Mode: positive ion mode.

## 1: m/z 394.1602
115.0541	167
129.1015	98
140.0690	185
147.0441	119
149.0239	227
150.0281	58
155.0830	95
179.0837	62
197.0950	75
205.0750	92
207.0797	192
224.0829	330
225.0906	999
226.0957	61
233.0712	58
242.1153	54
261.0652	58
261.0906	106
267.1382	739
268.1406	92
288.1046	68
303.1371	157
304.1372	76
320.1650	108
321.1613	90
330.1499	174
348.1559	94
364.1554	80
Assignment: Tentative formulas, best first: C19H28N3O2S2+, score 0.24. RT = 7.1 min

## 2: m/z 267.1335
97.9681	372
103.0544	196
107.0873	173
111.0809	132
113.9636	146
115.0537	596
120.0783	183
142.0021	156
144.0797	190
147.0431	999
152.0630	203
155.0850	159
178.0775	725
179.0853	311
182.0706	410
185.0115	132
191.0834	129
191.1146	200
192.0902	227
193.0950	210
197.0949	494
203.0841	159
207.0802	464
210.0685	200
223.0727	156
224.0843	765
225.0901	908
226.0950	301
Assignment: Reads as calcium adduct ion (CaC9H25NO5+). Confidence 0.60. RT = 7.1 min

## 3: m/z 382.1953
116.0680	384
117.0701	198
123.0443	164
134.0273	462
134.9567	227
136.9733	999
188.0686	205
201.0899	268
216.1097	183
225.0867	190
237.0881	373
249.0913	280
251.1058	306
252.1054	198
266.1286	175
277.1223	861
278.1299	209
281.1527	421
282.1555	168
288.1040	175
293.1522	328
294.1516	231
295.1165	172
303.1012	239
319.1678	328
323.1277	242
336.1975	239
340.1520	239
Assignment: Neutral losses: C3H6 to 340.1520. RT = 7.1 min

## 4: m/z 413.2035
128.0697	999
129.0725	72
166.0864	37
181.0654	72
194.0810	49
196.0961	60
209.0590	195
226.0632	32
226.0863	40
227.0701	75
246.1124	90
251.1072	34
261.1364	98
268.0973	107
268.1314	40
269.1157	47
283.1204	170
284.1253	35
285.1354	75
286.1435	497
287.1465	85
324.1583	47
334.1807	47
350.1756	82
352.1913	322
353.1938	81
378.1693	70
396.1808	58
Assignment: Ion formula probably C23H29N2O5+. Confidence 0.81. RT = 7.2 min.
Peak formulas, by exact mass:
- m/z 396.1808 C23H26NO5+
- m/z 378.1693 C23H24NO4+
- m/z 352.1913 C22H26NO3+
- m/z 350.1756 C22H24NO3+
- m/z 334.1807 C22H24NO2+
- m/z 324.1583 C20H22NO3+
- m/z 286.1435 C17H20NO3+
- m/z 285.1354 C20H17N2+
- m/z 283.1204 C20H15N2+
- m/z 269.1157 C17H17O3+
- m/z 268.0973 C16H14NO3+
- m/z 261.1364 C18H17N2+
- m/z 246.1124 C14H16NO3+
- m/z 227.0701 C14H11O3+
- m/z 226.0863 C14H12NO2+
- m/z 209.0590 C14H9O2+
- m/z 196.0961 C10H14NO3+
- m/z 194.0810 C10H12NO3+
- m/z 181.0654 C13H9O+
- m/z 128.0697 C6H10NO2+

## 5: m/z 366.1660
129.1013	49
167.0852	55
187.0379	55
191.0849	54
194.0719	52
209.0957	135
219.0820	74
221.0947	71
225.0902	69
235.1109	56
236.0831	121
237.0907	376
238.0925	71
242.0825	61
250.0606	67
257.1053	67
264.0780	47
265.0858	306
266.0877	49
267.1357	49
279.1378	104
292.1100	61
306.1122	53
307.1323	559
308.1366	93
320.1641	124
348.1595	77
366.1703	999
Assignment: Ion formula probably C22H24NO4+. Confidence 0.81. RT = 7.2 min.
Peak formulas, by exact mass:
- m/z 366.1703 precursor
- m/z 348.1595 C22H22NO3+
- m/z 320.1641 C21H22NO2+
- m/z 307.1323 C20H19O3+
- m/z 306.1122 C19H16NO3+
- m/z 279.1378 C19H19O2+
- m/z 267.1357 C18H19O2+
- m/z 265.0858 C17H13O3+
- m/z 242.0825 C14H12NO3+
- m/z 237.0907 C16H13O2+
- m/z 235.1109 C17H15O+
- m/z 225.0902 C15H13O2+
- m/z 221.0947 C16H13O+
- m/z 209.0957 C15H13O+
- m/z 191.0849 C15H11+
- m/z 187.0379 C11H7O3+
- m/z 167.0852 C13H11+

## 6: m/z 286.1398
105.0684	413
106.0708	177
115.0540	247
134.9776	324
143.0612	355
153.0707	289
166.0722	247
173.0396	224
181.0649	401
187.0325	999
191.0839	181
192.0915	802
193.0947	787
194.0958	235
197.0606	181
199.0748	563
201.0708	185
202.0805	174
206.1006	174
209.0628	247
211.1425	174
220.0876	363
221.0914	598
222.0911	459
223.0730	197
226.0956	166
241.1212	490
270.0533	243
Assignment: Ion formula probably C17H20NO3+. This scan alone may not settle the call. RT = 7.2 min

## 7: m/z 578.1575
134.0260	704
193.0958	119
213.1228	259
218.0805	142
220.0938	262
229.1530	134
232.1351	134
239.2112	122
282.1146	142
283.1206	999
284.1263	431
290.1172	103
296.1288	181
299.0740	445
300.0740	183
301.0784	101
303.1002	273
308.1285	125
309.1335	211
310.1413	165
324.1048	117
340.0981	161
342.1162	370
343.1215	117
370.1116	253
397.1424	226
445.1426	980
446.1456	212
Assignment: Unassigned. RT = 7.2 min

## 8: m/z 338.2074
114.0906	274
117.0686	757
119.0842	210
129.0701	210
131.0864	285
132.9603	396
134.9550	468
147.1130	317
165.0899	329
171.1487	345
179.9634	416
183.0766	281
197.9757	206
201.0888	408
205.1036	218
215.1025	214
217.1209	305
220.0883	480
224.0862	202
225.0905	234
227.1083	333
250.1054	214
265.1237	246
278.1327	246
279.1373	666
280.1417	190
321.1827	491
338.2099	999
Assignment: Neutral losses: NH3 to 321.1827. Tentative formulas, best first: C14H32N3O4S+, score 0.44. RT = 7.2 min

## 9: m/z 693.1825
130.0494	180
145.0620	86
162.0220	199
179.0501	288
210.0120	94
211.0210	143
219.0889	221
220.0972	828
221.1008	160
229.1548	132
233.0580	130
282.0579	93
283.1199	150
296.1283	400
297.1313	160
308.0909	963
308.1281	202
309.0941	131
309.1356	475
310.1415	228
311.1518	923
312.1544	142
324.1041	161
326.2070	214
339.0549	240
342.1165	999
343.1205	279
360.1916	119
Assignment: No annotation. RT = 7.3 min

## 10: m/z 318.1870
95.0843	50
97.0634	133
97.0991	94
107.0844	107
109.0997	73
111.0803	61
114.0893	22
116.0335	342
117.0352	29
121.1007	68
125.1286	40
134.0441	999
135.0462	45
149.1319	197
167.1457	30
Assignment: C15H28NO6+; most likely C15H27NO6 as [M+H]+. No structure assigned. Likely class: Carboxylic acids and derivatives. Confidence 0.88. RT = 7.3 min.
Peak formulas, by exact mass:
- m/z 149.1319 C11H17+
- m/z 134.0441 C4H8NO4+
- m/z 121.1007 C9H13+
- m/z 116.0335 C4H6NO3+
- m/z 111.0803 C7H11O+
- m/z 109.0997 C8H13+
- m/z 107.0844 C8H11+
- m/z 97.0991 C7H13+
- m/z 97.0634 C6H9O+
- m/z 95.0843 C7H11+
Candidates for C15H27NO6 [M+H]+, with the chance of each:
- 3-hydroxyundecanoyl aspartic acid, CCCCCCCCC(O)CC(=O)NC(CC(=O)O)C(=O)O (in silico), p=0.19
- none of these, p=0.81

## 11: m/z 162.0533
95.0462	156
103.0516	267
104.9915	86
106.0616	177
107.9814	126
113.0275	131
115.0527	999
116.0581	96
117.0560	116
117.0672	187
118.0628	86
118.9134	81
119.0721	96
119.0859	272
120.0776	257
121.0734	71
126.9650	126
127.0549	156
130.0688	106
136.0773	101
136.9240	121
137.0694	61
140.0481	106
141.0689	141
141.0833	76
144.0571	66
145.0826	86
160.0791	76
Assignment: Ion formula probably C9H8NO2+. Much of the strong signal is not assigned to this ion. RT = 7.4 min

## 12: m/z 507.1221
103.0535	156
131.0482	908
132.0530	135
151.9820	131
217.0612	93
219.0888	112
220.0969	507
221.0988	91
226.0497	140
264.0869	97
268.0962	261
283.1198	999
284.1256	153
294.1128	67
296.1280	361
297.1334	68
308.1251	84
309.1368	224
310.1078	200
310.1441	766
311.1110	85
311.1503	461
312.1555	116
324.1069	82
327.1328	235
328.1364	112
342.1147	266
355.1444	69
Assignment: Likely metal adduct ion. Confidence 0.56. RT = 7.4 min

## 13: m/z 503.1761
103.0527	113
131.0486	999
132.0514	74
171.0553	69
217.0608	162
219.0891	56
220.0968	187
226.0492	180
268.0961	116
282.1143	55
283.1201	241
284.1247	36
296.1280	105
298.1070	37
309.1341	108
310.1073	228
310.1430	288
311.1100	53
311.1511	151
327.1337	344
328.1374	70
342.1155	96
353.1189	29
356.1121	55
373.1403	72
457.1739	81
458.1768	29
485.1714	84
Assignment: C28H27N2O7+; most likely C28H26N2O7 as [M+H]+. No structure assigned. Confidence 0.89. RT = 7.4 min.
Peak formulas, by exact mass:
- m/z 485.1714 C28H25N2O6+
- m/z 457.1739 C27H25N2O5+
- m/z 356.1121 C19H18NO6+
- m/z 311.1511 C22H19N2+
- m/z 310.1430 C19H20NO3+
- m/z 310.1073 C18H16NO4+
- m/z 296.1280 C18H18NO3+
- m/z 283.1201 C20H15N2+
- m/z 268.0961 C16H14NO3+
- m/z 226.0492 C13H8NO3+
- m/z 220.0968 C12H14NO3+
- m/z 219.0891 C15H11N2+
- m/z 217.0608 C11H9N2O3+
- m/z 171.0553 C10H7N2O+
- m/z 131.0486 C9H7O+
- m/z 103.0527 C8H7+

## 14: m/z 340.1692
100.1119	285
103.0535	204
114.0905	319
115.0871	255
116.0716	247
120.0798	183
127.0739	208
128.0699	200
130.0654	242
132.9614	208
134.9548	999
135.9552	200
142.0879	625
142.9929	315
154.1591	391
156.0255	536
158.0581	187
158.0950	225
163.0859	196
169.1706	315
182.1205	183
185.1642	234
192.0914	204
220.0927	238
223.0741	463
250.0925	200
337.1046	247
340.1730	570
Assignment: C15H27NNaO6+; most likely C15H27NO6 as [M+Na]+. No structure assigned. This ion alone may not settle the call. Confidence 0.81. RT = 7.4 min.
Peak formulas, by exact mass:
- m/z 340.1730 precursor
- m/z 220.0927 C10H15NNaO3+
- m/z 158.0950 C11H12N+
- m/z 156.0255 C4H7NNaO4+
- m/z 154.1591 C10H20N+
- m/z 142.9929 C3H4NaO5+
- m/z 130.0654 C9H8N+
- m/z 128.0699 C6H10NO2+
- m/z 116.0716 C5H10NO2+
- m/z 114.0905 C6H12NO+
- m/z 103.0535 C8H7+
- m/z 100.1119 C6H14N+

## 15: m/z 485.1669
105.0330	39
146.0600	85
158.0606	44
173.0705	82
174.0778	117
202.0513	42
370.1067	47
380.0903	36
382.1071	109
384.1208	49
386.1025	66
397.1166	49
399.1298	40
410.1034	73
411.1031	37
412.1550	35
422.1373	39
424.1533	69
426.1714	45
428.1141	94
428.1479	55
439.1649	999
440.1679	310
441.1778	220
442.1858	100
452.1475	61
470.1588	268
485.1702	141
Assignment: C28H25N2O6+; most likely C28H24N2O6 as [M+H]+. No structure assigned. Confidence 0.77. RT = 7.5 min.
Peak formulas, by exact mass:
- m/z 485.1702 precursor
- m/z 441.1778 C27H25N2O4+
- m/z 439.1649 C27H23N2O4+
- m/z 428.1479 C26H22NO5+
- m/z 426.1714 C27H24NO4+
- m/z 424.1533 C27H22NO4+
- m/z 397.1166 C24H17N2O4+
- m/z 386.1025 C23H16NO5+
- m/z 384.1208 C24H18NO4+
- m/z 382.1071 C24H16NO4+
- m/z 370.1067 C23H16NO4+
- m/z 173.0705 C10H9N2O+
- m/z 158.0606 C10H8NO+
- m/z 146.0600 C9H8NO+

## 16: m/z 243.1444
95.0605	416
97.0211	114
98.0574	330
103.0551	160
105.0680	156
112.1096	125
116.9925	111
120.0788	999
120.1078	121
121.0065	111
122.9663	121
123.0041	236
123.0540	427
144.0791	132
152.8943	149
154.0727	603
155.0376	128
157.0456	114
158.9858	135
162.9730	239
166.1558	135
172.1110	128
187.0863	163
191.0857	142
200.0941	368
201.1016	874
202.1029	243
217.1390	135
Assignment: Low-mass fragments fit 112.1096 C7H14N+, 95.0605 C5H7N2+. RT = 7.5 min

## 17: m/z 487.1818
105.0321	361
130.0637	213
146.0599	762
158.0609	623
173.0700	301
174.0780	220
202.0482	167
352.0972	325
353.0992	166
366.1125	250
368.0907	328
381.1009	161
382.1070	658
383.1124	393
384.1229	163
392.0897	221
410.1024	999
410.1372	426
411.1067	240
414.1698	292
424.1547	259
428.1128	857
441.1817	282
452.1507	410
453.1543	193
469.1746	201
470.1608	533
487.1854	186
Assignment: C28H27N2O6+; most likely C28H26N2O6 as [M+H]+. No structure assigned. Confidence 0.75. RT = 7.5 min.
Peak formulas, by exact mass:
- m/z 487.1854 precursor
- m/z 470.1608 C28H24NO6+
- m/z 469.1746 C28H25N2O5+
- m/z 452.1507 C28H22NO5+
- m/z 441.1817 C27H25N2O4+
- m/z 428.1128 C25H18NO6+
- m/z 424.1547 C27H22NO4+
- m/z 414.1698 C26H24NO4+
- m/z 410.1372 C26H20NO4+
- m/z 410.1024 C25H16NO5+
- m/z 392.0897 C25H14NO4+
- m/z 384.1229 C24H18NO4+
- m/z 382.1070 C24H16NO4+
- m/z 368.0907 C23H14NO4+
- m/z 366.1125 C24H16NO3+
- m/z 353.0992 C20H17O6+
- m/z 202.0482 C11H8NO3+
- m/z 173.0700 C10H9N2O+
- m/z 158.0609 C10H8NO+
- m/z 146.0599 C9H8NO+
- m/z 130.0637 C9H8N+
- m/z 105.0321 C7H5O+

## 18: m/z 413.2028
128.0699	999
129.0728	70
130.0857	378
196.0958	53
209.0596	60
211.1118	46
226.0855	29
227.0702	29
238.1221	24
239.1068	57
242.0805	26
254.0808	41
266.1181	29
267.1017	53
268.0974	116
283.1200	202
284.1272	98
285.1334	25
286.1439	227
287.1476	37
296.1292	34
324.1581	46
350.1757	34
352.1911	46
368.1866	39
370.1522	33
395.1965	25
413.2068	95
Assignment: Tentative formulas, best first: C23H29N2O5+, score 0.14. RT = 7.6 min

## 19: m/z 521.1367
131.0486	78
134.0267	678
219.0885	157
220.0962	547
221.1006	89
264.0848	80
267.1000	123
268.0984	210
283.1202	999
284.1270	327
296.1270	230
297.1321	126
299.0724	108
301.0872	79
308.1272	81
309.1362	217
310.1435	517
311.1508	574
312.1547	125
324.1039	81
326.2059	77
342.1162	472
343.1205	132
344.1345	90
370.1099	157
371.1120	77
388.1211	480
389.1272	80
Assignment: Tentative formulas, best first: C15H31N4O12P2+, score 0.14. RT = 7.6 min

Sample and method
Source: Photorhabdus or Xenorhabdus
Mass spectrometer: impact
Preparation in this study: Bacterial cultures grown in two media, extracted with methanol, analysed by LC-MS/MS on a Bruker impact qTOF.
Material: bacterial culture extract
Method: Bruker impact qTOF LC-MS/MS
Extract: methanol
Dataset: PhotoXeno Thai screen
Repository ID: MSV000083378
